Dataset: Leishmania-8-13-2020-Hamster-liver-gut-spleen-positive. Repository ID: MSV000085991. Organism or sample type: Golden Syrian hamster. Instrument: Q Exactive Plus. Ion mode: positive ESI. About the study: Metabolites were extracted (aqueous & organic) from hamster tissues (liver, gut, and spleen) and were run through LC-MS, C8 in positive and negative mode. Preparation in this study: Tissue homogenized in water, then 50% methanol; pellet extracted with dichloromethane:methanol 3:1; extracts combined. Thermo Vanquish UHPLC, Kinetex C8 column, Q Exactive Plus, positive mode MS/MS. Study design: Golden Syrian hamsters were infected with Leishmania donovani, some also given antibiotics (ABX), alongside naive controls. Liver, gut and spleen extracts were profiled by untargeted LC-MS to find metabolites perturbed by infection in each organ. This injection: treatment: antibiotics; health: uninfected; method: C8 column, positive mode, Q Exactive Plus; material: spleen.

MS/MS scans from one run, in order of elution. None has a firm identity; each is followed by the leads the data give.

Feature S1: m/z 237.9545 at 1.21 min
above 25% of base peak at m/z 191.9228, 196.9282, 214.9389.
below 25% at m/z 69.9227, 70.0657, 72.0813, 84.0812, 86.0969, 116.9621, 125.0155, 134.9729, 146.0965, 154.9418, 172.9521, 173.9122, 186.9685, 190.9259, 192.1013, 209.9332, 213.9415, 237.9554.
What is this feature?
Reads as inorganic or metal-containing ion.

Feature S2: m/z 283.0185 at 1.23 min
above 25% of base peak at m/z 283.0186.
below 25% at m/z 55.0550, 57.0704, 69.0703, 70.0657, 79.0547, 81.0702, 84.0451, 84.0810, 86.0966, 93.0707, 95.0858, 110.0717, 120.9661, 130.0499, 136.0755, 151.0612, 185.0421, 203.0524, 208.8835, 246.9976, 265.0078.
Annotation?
Losses from the precursor: 2 H2O to 246.9976, HPO3 to 203.0524, H3PO4 to 185.0421, C6H10O5 to 120.9661. Small ions: 81.0702 C6H9+, 70.0657 C4H8N+, 69.0703 C5H9+, 57.0704 C4H9+, 55.0550 C4H7+. Commonly read as 70.0657 (proline immonium), though other structures fit. No confident formula. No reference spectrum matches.

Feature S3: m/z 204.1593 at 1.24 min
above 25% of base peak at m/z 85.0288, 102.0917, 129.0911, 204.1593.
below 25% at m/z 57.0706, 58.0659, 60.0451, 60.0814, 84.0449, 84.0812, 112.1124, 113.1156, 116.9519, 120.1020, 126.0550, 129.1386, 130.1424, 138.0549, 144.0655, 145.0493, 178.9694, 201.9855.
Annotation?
Fragments: 129.0911 C7H13O2+, 102.0917 C5H12NO+, 85.0288 C4H5O2+, 60.0451 C2H6NO+. Best ion formula, uncertain: C10H22NO3+.

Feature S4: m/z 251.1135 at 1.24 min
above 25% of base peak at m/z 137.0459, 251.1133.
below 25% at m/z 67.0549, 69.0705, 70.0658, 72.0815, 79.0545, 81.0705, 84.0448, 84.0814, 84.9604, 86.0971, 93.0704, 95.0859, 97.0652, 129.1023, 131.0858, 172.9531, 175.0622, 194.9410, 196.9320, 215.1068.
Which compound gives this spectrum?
Peaks explained: 137.0459 C5H5N4O+, 70.0658 C4H8N+, 69.0705 C5H9+. Likely formula C11H14N4O3 ([M+H]+, ion C11H15N4O3+).

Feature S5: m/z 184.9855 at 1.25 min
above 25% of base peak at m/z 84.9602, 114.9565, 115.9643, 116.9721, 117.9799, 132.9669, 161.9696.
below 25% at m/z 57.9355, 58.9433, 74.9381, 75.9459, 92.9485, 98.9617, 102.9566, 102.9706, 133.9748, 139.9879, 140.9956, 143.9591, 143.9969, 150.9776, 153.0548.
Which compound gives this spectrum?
Reads as inorganic or metal-containing ion.

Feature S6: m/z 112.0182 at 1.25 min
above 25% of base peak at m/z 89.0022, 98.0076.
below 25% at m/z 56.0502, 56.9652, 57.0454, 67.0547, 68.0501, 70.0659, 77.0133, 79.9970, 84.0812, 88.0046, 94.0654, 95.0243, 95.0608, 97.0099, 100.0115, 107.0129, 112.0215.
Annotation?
No confident formula. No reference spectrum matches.

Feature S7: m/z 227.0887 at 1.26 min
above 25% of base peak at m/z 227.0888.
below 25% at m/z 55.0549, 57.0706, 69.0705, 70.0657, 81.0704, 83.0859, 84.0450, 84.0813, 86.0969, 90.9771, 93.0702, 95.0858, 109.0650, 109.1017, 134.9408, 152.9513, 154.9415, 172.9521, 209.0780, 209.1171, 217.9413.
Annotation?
Small ions: 95.0858 C7H11+, 81.0704 C6H9+, 69.0705 C5H9+, 57.0706 C4H9+, 55.0549 C4H7+. No confident formula. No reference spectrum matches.

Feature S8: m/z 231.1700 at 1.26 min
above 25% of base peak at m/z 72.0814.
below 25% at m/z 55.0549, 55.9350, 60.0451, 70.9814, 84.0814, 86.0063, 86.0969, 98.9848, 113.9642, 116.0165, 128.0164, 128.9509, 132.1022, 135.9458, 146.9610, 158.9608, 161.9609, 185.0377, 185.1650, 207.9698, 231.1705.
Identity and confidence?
Tentatively ValylIsoleucine, CCC(C)C(NC(=O)C(N)C(C)C)C(=O)O or a related isomer (C11H22N2O3, [M+H]+). A better scan would help confirm this.
Possible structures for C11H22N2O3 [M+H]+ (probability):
ValylIsoleucine, CCC(C)C(NC(=O)C(N)C(C)C)C(=O)O, p=0.09
Valylleucine, CC(C)CC(NC(=O)C(N)C(C)C)C(=O)O, p=0.07
none of these, p=0.84
